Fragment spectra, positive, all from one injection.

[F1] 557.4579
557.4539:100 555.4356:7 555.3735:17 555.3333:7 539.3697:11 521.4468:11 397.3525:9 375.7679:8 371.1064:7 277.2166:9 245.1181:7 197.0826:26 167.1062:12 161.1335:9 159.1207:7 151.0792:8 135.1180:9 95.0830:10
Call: Peaks explained: 277.2166 C18H29O2+, 167.1062 C10H15O2+, 161.1335 C12H17+, 135.1180 C10H15+. Ion formula probably C36H61O4+. Elutes at 11.1 min.

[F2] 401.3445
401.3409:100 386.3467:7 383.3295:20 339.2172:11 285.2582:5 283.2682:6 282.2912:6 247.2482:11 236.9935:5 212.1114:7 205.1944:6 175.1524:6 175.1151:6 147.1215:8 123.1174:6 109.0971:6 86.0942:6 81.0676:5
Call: Fragments: 383.3295 C27H43O+, 205.1944 C15H25+. Ion formula probably C27H45O2+. Elutes at 11.1 min.

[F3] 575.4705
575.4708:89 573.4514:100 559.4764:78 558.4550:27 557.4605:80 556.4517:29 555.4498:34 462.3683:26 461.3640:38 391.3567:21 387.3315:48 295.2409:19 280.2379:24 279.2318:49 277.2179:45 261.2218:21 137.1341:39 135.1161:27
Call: Mass differences fit H2O to 557.4605. Main product ions: 557.4605 C36H61O4+, 461.3640 C29H49O4+, 279.2318 C18H31O2+, 277.2179 C18H29O2+. Ion formula probably C36H63O5+. Elutes at 11.1 min.

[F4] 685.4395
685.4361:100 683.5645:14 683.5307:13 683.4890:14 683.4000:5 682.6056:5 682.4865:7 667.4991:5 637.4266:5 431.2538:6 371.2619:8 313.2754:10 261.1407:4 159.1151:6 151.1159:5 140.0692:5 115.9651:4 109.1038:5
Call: Composition C42H63NaO4P+; not identified further. This ion alone may not settle the call. Elutes at 11.1 min.

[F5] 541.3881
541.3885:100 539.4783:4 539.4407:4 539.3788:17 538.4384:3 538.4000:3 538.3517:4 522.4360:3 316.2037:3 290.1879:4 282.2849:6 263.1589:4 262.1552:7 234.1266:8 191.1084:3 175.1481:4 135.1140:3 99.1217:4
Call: Not annotated. Elutes at 11.1 min.

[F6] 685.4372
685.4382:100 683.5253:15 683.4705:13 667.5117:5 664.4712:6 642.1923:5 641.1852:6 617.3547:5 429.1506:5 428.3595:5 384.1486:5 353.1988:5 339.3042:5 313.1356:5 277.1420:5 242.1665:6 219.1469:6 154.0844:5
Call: Ion formula probably C42H63NaO4P+. This ion alone may not settle the call. Elutes at 11.1 min.

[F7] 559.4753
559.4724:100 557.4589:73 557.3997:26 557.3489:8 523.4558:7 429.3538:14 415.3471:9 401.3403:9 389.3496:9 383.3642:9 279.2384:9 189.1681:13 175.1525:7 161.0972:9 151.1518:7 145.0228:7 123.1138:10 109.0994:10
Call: Peaks explained: 401.3403 C27H45O2+, 161.0972 C11H13O+. Ion formula probably C36H63O4+. Elutes at 11.1 min.

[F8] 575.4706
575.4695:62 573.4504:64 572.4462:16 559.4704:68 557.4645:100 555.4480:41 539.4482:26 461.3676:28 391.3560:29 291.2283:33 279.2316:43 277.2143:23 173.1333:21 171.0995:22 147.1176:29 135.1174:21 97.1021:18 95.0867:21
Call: Mass differences fit 2 H2O to 539.4482. Fragments: 391.3560 C26H47O2+, 279.2316 C18H31O2+, 147.1176 C11H15+. Ion formula probably C36H63O5+. Elutes at 11.1 min.

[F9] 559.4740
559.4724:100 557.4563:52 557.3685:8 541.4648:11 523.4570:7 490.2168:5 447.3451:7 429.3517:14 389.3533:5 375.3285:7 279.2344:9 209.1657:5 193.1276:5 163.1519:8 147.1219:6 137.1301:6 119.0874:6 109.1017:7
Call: Main product ions: 541.4648 C36H61O3+, 109.1017 C8H13+. Ion formula probably C36H63O4+. Elutes at 11.2 min.

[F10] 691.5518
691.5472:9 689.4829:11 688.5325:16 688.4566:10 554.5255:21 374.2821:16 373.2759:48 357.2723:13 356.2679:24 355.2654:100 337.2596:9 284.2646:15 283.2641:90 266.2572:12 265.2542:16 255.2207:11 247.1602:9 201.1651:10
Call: Peaks explained: 373.2759 C24H37O3+, 355.2654 C24H35O2+, 337.2596 C17H37O6+, 283.2641 C18H35O2+, 265.2542 C18H33O+, 201.1651 C15H21+. Ion formula probably C42H75O7+. Elutes at 11.2 min.

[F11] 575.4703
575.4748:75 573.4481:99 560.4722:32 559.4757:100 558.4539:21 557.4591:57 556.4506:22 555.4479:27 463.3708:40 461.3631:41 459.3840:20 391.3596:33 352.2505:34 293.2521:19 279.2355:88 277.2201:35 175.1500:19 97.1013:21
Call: Mass differences fit H2O to 557.4591. Fragments with one fitting formula: 97.1013 C7H13+. Elutes at 11.2 min.

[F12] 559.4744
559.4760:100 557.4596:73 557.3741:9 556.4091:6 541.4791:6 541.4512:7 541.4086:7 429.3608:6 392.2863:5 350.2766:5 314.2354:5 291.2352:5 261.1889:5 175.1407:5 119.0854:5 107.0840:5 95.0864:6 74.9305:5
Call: Assigned ions: 119.0854 C9H11+, 95.0864 C7H11+. Ion formula probably C36H63O4+. Elutes at 11.2 min.

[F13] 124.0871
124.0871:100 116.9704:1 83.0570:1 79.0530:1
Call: Composition C6H10N3+; not identified further. This scan alone may not settle the call. Elutes at 11.2 min.

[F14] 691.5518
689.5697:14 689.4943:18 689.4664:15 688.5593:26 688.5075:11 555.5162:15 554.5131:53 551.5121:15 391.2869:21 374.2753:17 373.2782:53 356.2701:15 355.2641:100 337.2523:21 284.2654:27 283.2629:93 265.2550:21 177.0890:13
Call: Fragment formulas: 391.2869 C24H39O4+, 355.2641 C24H35O2+, 337.2523 C24H33O+, 283.2629 C18H35O2+. Ion formula probably C42H75O7+. Elutes at 11.2 min.

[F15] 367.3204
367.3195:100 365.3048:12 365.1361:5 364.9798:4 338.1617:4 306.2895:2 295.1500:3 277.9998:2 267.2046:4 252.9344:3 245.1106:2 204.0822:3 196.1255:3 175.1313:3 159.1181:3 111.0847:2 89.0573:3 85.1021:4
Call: Ion formula probably C21H44NaO3+. This scan alone may not settle the call. Elutes at 11.2 min.

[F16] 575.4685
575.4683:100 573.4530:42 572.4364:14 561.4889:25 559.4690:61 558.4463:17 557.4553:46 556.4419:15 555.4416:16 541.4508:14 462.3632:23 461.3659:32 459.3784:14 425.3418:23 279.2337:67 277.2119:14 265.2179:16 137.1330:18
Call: Mass differences fit H2O to 557.4553. Ion formula probably C36H63O5+. This scan alone may not settle the call. Elutes at 11.2 min.

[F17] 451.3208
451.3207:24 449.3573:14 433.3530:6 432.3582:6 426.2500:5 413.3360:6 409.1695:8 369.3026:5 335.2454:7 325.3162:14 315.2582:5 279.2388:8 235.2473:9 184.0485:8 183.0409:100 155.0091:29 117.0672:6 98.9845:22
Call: Ion formula probably C23H48O6P+. This scan alone may not settle the call. Elutes at 11.2 min.

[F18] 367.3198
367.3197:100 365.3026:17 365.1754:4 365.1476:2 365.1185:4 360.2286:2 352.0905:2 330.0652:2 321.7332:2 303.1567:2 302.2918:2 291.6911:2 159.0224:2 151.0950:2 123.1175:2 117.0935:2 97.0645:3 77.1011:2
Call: Ion formula probably C21H44NaO3+. This scan alone may not settle the call. Elutes at 11.2 min.

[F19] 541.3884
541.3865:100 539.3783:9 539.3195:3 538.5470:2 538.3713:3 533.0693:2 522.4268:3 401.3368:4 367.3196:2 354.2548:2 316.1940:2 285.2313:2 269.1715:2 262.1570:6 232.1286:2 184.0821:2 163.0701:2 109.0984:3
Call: Ion formula probably C34H53O5+. This scan alone may not settle the call. Elutes at 11.2 min.

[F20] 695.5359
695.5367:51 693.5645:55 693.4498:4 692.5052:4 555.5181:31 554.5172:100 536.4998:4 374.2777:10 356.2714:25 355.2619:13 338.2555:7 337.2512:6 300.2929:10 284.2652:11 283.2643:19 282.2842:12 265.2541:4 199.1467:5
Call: Likely inorganic or metal-containing ion. Elutes at 11.3 min.

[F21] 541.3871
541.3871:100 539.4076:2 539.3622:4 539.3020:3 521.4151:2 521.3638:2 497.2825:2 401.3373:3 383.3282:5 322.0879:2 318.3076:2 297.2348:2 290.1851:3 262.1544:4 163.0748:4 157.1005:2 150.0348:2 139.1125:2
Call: Ion formula probably C34H53O5+. This scan alone may not settle the call. Elutes at 11.3 min.

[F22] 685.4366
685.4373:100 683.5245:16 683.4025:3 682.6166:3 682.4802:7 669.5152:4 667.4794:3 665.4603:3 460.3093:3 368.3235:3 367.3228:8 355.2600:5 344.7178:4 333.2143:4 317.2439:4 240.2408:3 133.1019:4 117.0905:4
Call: Composition C42H63NaO4P+; not identified further. This ion alone may not settle the call. Elutes at 11.3 min.

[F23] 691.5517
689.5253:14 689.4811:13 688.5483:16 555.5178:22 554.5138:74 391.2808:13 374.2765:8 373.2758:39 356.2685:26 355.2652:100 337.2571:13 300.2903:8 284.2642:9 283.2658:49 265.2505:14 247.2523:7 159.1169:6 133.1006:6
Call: Fragments: 373.2758 C24H37O3+, 355.2652 C24H35O2+. Ion formula probably C42H75O7+. Elutes at 11.3 min.

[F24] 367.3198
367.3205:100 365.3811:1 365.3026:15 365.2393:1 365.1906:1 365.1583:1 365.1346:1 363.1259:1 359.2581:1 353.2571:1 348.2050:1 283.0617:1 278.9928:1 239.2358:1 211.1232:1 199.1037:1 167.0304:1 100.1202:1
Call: Ion formula probably C21H44NaO3+. This scan alone may not settle the call. Elutes at 11.3 min.

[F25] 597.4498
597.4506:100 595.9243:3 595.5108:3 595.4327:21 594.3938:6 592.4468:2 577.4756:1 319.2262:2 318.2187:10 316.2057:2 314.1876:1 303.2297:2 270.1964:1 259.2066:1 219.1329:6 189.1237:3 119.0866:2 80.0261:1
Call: Ion formula probably C38H61O5+. This scan alone may not settle the call. Elutes at 11.3 min.

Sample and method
Organism or sample type: Mus musculus
Instrument: maXis
Health: obese no IgA
Genotype: Iga knockout
Material: feces
Strain: C57Bl/6
Treatment: high-fat diet
Antibiotics: none
Time: 11 months
Extract: ethanol-water (9:1)
Method: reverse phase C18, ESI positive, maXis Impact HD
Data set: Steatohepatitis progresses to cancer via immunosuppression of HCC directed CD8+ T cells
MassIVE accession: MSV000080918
